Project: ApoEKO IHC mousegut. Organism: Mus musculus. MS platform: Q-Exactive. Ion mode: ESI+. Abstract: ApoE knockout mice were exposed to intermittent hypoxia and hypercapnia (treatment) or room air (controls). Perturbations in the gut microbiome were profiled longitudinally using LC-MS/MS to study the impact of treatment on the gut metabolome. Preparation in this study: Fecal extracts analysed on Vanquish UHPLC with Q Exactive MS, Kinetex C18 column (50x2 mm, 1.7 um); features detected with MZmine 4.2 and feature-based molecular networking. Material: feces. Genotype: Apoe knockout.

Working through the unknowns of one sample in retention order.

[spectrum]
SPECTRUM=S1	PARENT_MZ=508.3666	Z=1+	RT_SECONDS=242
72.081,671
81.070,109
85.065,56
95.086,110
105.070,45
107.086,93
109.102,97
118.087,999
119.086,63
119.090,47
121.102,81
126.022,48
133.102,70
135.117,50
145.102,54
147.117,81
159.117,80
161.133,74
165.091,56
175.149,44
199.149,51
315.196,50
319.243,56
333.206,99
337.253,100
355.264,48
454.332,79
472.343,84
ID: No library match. Formula: undetermined. By mass alone: 161.133 C12H17+, 159.117 C12H15+, 147.117 C11H15+, 145.102 C11H13+, 135.117 C10H15+, 133.102 C10H13+, 121.102 C9H13+, 119.086 C9H11+, 118.087 C5H12NO2+, 109.102 C8H13+, 107.086 C8H11+, 95.086 C7H11+, 85.065 C5H9O+, 81.070 C6H9+, 72.081 C4H10N+.

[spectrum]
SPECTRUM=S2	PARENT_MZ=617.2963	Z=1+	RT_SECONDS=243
70.066,320 C4H8N+
86.097,287 C5H12N+
120.081,352 C8H10N+
126.022,172
146.061,691 C9H8NO+
148.004,641
148.076,401 C9H10NO+
152.071,235 C8H10NO2+
164.071,735 C9H10NO2+
166.087,463 C9H12NO2+
180.103,558 C10H14NO2+
194.082,662 C10H12NO3+
215.140,280 C10H19N2O3+
251.118,174 C16H15N2O+
265.134,648 C17H17N2O+
271.145,812 C16H19N2O2+
285.161,225 C17H21N2O2+
289.155,999 C16H21N2O3+
290.158,176
299.139,391 C17H19N2O3+
311.140,910 C18H19N2O3+
312.144,251
347.161,259 C18H23N2O5+
395.255,205
424.224,228 C24H30N3O4+
430.213,601 C26H28N3O3+
431.216,258
436.225,189 C25H30N3O4+
ID: Ion formula probably C34H41N4O7+.

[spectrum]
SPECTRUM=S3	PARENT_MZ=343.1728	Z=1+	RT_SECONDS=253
81.070,74 C6H9+
95.086,84 C7H11+
107.086,320 C8H11+
109.102,85 C8H13+
121.102,79 C9H13+
125.097,114 C8H13O+
129.070,220 C10H9+
133.102,185 C10H13+
143.086,104 C11H11+
144.094,65
153.091,68 C9H13O2+
155.086,66 C12H11+
177.074,754 C11H13S+
178.077,88
191.090,107 C12H15S+
193.102,173 C15H13+
195.118,87 C15H15+
203.090,64 C13H15S+
207.118,87 C16H15+
235.149,152 C18H19+
240.232,723
241.236,129
249.164,484 C19H21+ (C2H6O2S lost)
250.171,159
296.177,62
297.167,557 C20H25S+ (CH2O2 lost)
298.171,114
343.173,999 C21H27O2S+ (precursor)
ID: Ion formula probably C21H27O2S+.

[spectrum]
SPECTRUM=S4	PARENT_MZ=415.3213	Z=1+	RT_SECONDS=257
81.070,188 C6H9+
93.070,122 C7H9+
95.086,237 C7H11+
97.101,121 C7H13+
105.070,139 C8H9+
107.086,196 C8H11+
109.102,190 C8H13+
119.086,145 C9H11+
121.102,151 C9H13+
131.086,98 C10H11+
133.102,156 C10H13+
135.117,169 C10H15+
145.102,263 C11H13+
147.117,177 C11H15+
159.117,254 C12H15+
161.133,188 C12H17+
173.133,115 C13H17+
199.149,126 C15H19+
201.165,107 C15H21+
213.164,175 C16H21+
215.180,99 C16H23+
227.180,143 C17H23+
241.195,105 C18H25+
255.211,130 C19H27+
397.311,999 C27H41O2+ (H2O lost)
398.314,347
399.325,136
415.322,204 C27H43O3+ (precursor)
ID: [M+H-2H2O]+ of C27H46O5; probably trihydroxycholestanoic acid, CC(CCCC(C)C1CCC2C3C(O)CC4CC(O)CCC4(C)C3CC(O)C12C)C(=O)O or a near isomer. Class: Steroids and steroid derivatives.
Possible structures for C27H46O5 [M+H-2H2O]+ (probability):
trihydroxycholestanoic acid, CC(CCCC(C)C1CCC2C3C(O)CC4CC(O)CCC4(C)C3CC(O)C12C)C(=O)O, p=0.21
CC(CCCC(C)C1CC(O)C2C3C(O)CC4CC(O)CCC4(C)C3CCC12C)C(=O)O, p=0.06
CCC1C(O)C2C(CC(O)C3(C)C(C(C)CC(C)C(=O)O)CCC23)C2(C)CCC(O)CC12, p=0.04
other, p=0.69

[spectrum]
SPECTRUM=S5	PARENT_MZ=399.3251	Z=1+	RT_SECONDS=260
67.055,295 C5H7+
69.070,389 C5H9+
81.070,782 C6H9+
83.086,222 C6H11+
91.054,284 C7H7+
93.070,502 C7H9+
95.086,773 C7H11+
105.070,424 C8H9+
107.086,680 C8H11+
109.102,792 C8H13+
119.086,440 C9H11+
121.102,636 C9H13+
123.117,999 C9H15+
126.022,848
131.086,368 C10H11+
133.102,500 C10H13+
135.117,357 C10H15+
145.102,567 C11H13+
147.117,551 C11H15+
149.133,288 C11H17+
157.102,224 C12H13+
159.117,452 C12H15+
161.133,350 C12H17+
173.133,380 C13H17+
229.196,279 C17H25+
275.201,649 C18H27O2+
381.315,480 C27H41O+ (H2O lost)
399.327,929 C27H43O2+ (precursor)
ID: Ion formula probably C27H43O2+. May be an in-source fragment.

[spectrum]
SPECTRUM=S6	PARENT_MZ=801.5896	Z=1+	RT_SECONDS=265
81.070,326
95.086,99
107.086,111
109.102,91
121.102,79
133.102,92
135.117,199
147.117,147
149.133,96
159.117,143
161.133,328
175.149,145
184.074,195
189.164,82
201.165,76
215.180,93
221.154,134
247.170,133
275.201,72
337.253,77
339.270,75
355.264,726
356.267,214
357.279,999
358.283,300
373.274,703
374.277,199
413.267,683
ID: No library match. Formula: undetermined. By mass alone: 161.133 C12H17+, 159.117 C12H15+, 149.133 C11H17+, 147.117 C11H15+, 135.117 C10H15+, 133.102 C10H13+, 121.102 C9H13+, 109.102 C8H13+, 107.086 C8H11+, 95.086 C7H11+, 81.070 C6H9+.

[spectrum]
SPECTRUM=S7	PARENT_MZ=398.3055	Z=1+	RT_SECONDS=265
81.070,859 C6H9+
93.070,144 C7H9+
95.086,223 C7H11+
107.086,178 C8H11+
109.102,174 C8H13+
119.086,112 C9H11+
121.102,192 C9H13+
133.102,132 C10H13+
135.117,223 C10H15+
145.102,109 C11H13+
147.117,187 C11H15+
149.133,160 C11H17+
161.133,313 C12H17+
163.148,102 C12H19+
175.149,192 C13H19+
189.164,203 C14H21+
195.139,94 C12H19O2+
201.165,116 C15H21+
203.180,105 C15H23+
215.180,157 C16H23+
221.154,178 C14H21O2+
229.196,112 C17H25+
243.211,118 C18H27+
275.201,99 C18H27O2+
321.258,103 C24H33+ (C2H7NO2 lost)
339.269,201 C24H35O+ (C2H5NO lost)
357.279,999 C24H37O2+ (C2H3N lost)
358.283,283
ID: Ion formula probably C26H40NO2+.
Possible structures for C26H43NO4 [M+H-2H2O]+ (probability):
CC(=O)NC1CC2CC(O)CCC2(C)C2CCC3(C)C(C(C)CCC(=O)O)CCC3C12, p=0.10
CC(=O)NC1CCC2(C)C(C1)CC(O)C1C2CCC2(C)C(C(C)CCC(=O)O)CCC12 (in silico), p=0.07
other, p=0.83

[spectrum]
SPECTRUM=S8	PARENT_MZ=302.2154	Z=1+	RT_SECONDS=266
61.011,117 C2H5S+
67.055,149 C5H7+
69.070,228 C5H9+
81.070,376 C6H9+
83.086,197 C6H11+
93.070,91 C7H9+
95.086,432 C7H11+
97.101,164 C7H13+
107.086,128 C8H11+
109.102,383 C8H13+
119.086,113 C9H11+
123.117,140 C9H15+
124.076,235 C7H10NO+
133.102,170 C10H13+
135.117,90 C10H15+
137.097,77 C9H13O+
147.117,84 C11H15+
163.148,73 C12H19+
165.164,731 C12H21+
166.167,97
180.102,999
189.165,341 C14H21+
191.180,82 C14H23+
207.175,144 C14H23O+ (C2H9NOS lost)
209.191,72 C14H25O+ (C2H7NOS lost)
285.189,404 C16H29O2S+ (NH3 lost)
286.192,96
287.205,85
ID: Ion formula probably C16H32NO2S+. A better scan would help confirm this.

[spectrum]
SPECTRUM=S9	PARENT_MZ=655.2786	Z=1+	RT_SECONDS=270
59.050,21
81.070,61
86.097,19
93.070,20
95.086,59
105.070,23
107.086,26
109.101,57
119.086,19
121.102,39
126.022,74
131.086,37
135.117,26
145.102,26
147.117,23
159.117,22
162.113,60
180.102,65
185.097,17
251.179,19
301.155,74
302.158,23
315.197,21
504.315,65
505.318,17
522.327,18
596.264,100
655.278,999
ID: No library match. Formula: undetermined. By mass alone: 162.113 C7H16NO3+, 159.117 C12H15+, 147.117 C11H15+, 145.102 C11H13+, 135.117 C10H15+, 131.086 C10H11+, 121.102 C9H13+, 119.086 C9H11+, 109.101 C8H13+, 107.086 C8H11+, 105.070 C8H9+, 95.086 C7H11+, 93.070 C7H9+, 86.097 C5H12N+, 81.070 C6H9+, 59.050 C3H7O+.

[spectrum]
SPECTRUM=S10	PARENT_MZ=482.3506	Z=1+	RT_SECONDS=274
75.027,345
81.070,270 C6H9+
93.070,155 C7H9+
95.086,288 C7H11+
107.086,222 C8H11+
109.102,202 C8H13+
119.086,144 C9H11+
121.102,201 C9H13+
126.022,708
133.102,166 C10H13+
135.117,221 C10H15+
145.102,209 C11H13+
147.117,231 C11H15+
149.096,277 C10H13O+
149.133,147 C11H17+
159.117,219 C12H15+
161.133,191 C12H17+
189.128,223 C13H17O+
201.165,177 C15H21+
213.165,230 C16H21+
253.196,221 C19H25+
411.290,999 C27H39O3+ (H9NO3 lost)
412.293,318
413.306,190
429.301,668 C27H41O4+ (2 H2O + NH3 lost)
430.304,256
431.317,157
464.283,170
ID: Ion formula probably C27H48NO6+. Class: Steroids and steroid derivatives.

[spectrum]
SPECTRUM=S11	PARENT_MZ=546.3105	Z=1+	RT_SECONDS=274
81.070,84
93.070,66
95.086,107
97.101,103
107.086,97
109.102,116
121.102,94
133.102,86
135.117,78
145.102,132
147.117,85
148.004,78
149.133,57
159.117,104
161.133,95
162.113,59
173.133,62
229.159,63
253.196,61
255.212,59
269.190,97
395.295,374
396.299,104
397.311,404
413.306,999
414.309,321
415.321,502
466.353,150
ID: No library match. Formula: undetermined. Mass differences fit SO3 to 466.353. By mass alone: 173.133 C13H17+, 162.113 C7H16NO3+, 161.133 C12H17+, 159.117 C12H15+, 149.133 C11H17+, 147.117 C11H15+, 145.102 C11H13+, 135.117 C10H15+, 133.102 C10H13+, 121.102 C9H13+, 109.102 C8H13+, 107.086 C8H11+, 97.101 C7H13+, 95.086 C7H11+, 93.070 C7H9+, 81.070 C6H9+.

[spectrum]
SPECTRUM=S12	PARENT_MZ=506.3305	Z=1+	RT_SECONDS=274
81.070,415 C6H9+
86.097,854 C5H12N+
93.070,233 C7H9+
95.086,509 C7H11+
105.070,194 C8H9+
107.086,380 C8H11+
109.102,296 C8H13+
119.086,252 C9H11+
121.102,365 C9H13+
126.022,691 C2H8NO3S+
132.102,999 C6H14NO2+
133.102,282 C10H13+
135.117,387 C10H15+
145.102,253 C11H13+
147.117,340 C11H15+
149.133,251 C11H17+
159.117,260 C12H15+
161.133,460 C12H17+
173.133,181 C13H17+
175.149,312 C13H19+
189.165,215 C14H21+
201.165,409 C15H21+
215.180,406 C16H23+
321.258,218 C24H33+
339.269,269 C24H35O+
381.316,197 C27H41O+
470.364,396
506.333,338 C29H48NO4S+ (precursor)
ID: [M+H-2H2O]+ of C29H51NO6S; a weak lead is 3alpha,7alpha-dihydroxy-5beta-cholestan-26-oyl taurine, CC(CCCC(C)C1CCC2C3C(O)CC4CC(O)CCC4(C)C3CCC12C)C(=O)NCCS(=O)(=O)O or something close to it. Class: Steroids and steroid derivatives.
Possible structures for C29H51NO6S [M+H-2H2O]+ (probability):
3alpha,7alpha-dihydroxy-5beta-cholestan-26-oyl taurine, CC(CCCC(C)C1CCC2C3C(O)CC4CC(O)CCC4(C)C3CCC12C)C(=O)NCCS(=O)(=O)O, p=0.39
other, p=0.61

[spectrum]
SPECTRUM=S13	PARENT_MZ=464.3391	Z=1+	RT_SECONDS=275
75.027,491
81.070,325 C6H9+
90.055,942 C3H8NO2+
93.070,191 C7H9+
95.086,337 C7H11+
107.086,308 C8H11+
109.102,272 C8H13+
121.102,255 C9H13+
126.022,561
133.102,261 C10H13+
135.117,301 C10H15+
147.117,310 C11H15+
149.096,288 C10H13O+
149.133,258 C11H17+
159.117,272 C12H15+
161.133,339 C12H17+
172.097,191 C8H14NO3+
175.149,205 C13H19+
189.128,248 C13H17O+
201.165,340 C15H21+
211.149,200 C16H19+
213.164,200 C16H21+
215.180,452 C16H23+
321.258,396 C24H33+
339.269,555 C24H35O+
413.306,369
428.317,999 C27H42NO3+ (2 H2O lost)
429.322,308
ID: [M+H]+ of C27H45NO5; probably Ala-DCA, CC(NC(=O)CCC(C)C1CCC2C3CCC4CC(O)CCC4(C)C3CC(O)C12C)C(=O)O or a near isomer. Class: Steroids and steroid derivatives.

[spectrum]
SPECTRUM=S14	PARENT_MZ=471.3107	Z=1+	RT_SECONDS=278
69.070,78 C5H9+
71.086,127 C5H11+
80.948,81
81.070,172 C6H9+
93.070,103 C7H9+
95.086,184 C7H11+
99.081,110 C6H11O+
107.086,133 C8H11+
109.102,175 C8H13+
121.102,147 C9H13+
126.022,159
133.102,91 C10H13+
135.117,96 C10H15+
145.102,110 C11H13+
147.117,125 C11H15+
157.102,107 C12H13+
159.117,100 C12H15+
165.091,119 C10H13O2+
173.133,117 C13H17+
199.150,101 C15H19+
211.149,100 C16H19+
253.196,111 C19H25+
299.201,255 C20H27O2+
407.294,99 C28H39O2+ (CH2O2 + H2O lost)
425.305,92 C28H41O3+ (CH2O2 lost)
431.277,999
432.281,153
471.307,388 C29H43O5+ (precursor)
ID: The ion is C29H43O5+.

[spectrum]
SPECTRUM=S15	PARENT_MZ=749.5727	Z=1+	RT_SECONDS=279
67.055,39
81.070,147 C6H9+
86.097,84
93.070,92 C7H9+
95.086,122 C7H11+
105.070,68 C8H9+
107.086,81 C8H11+
109.102,100 C8H13+
121.102,113 C9H13+
135.118,114 C10H15+
147.117,104 C11H15+
149.133,90 C11H17+
161.133,106 C12H17+
163.148,39
175.149,131 C13H19+
181.123,57 C11H17O2+
184.074,244 C9H12O4+•
195.139,39
201.165,92 C15H21+
215.179,50
243.211,76 C18H27+
254.248,112
261.185,108 C17H25O2+
275.201,36
339.268,85 C24H35O+
357.242,296
357.279,999 C24H37O2+
358.283,306
ID: Ion formula probably C48H77O6+.

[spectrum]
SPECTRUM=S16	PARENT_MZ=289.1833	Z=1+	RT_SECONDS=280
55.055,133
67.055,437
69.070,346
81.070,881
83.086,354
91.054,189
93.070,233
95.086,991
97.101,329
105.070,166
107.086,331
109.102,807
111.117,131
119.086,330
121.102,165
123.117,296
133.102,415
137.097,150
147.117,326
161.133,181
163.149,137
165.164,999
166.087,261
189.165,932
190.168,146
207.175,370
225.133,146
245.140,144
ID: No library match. Formula candidates: C15H29O3S+ (score 0.78, explains 96%). Under C15H29O3S+: fragment formulas: 207.175 C14H23O+, 189.165 C14H21+, 165.164 C12H21+, 163.149 C12H19+, 161.133 C12H17+, 147.117 C11H15+, 137.097 C9H13O+, 133.102 C10H13+, 123.117 C9H15+, 121.102 C9H13+, 119.086 C9H11+, 111.117 C8H15+, 109.102 C8H13+, 107.086 C8H11+, 105.070 C8H9+, 97.101 C7H13+, 95.086 C7H11+, 93.070 C7H9+, 91.054 C7H7+, 83.086 C6H11+, 81.070 C6H9+, 69.070 C5H9+, 67.055 C5H7+, 55.055 C4H7+.

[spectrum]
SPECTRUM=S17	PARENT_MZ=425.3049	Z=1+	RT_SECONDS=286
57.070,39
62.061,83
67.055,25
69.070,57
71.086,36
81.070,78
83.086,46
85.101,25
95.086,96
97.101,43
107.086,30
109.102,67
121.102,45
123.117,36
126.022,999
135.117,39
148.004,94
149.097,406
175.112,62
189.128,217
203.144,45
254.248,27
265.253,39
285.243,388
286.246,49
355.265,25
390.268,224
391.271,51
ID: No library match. Formula: undetermined. Mass differences fit H2O + NH3 to 390.268. By mass alone: 149.097 C10H13O+, 109.102 C8H13+, 95.086 C7H11+, 81.070 C6H9+, 69.070 C5H9+, 62.061 C2H8NO+.

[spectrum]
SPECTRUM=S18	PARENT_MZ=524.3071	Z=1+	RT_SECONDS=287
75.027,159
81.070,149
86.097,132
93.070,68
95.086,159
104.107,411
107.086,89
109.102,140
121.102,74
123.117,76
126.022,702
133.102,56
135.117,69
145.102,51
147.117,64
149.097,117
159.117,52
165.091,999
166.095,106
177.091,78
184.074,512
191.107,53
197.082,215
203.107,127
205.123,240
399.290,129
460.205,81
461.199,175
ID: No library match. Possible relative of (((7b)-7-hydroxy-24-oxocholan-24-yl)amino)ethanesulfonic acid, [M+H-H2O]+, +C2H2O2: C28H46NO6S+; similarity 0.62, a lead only. Formula: undetermined. By mass alone: 159.117 C12H15+, 149.097 C10H13O+, 147.117 C11H15+, 145.102 C11H13+, 135.117 C10H15+, 133.102 C10H13+, 123.117 C9H15+, 121.102 C9H13+, 109.102 C8H13+, 107.086 C8H11+, 104.107 C5H14NO+, 95.086 C7H11+, 93.070 C7H9+, 86.097 C5H12N+, 81.070 C6H9+.

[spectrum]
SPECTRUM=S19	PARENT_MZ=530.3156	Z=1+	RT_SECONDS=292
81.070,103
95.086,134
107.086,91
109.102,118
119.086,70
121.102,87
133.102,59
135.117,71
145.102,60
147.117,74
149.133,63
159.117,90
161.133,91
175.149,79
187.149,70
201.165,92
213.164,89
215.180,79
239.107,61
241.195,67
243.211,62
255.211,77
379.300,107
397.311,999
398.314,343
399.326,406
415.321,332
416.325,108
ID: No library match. Formula: undetermined. By mass alone: 161.133 C12H17+, 159.117 C12H15+, 149.133 C11H17+, 147.117 C11H15+, 145.102 C11H13+, 135.117 C10H15+, 133.102 C10H13+, 121.102 C9H13+, 119.086 C9H11+, 109.102 C8H13+, 107.086 C8H11+, 95.086 C7H11+, 81.070 C6H9+.
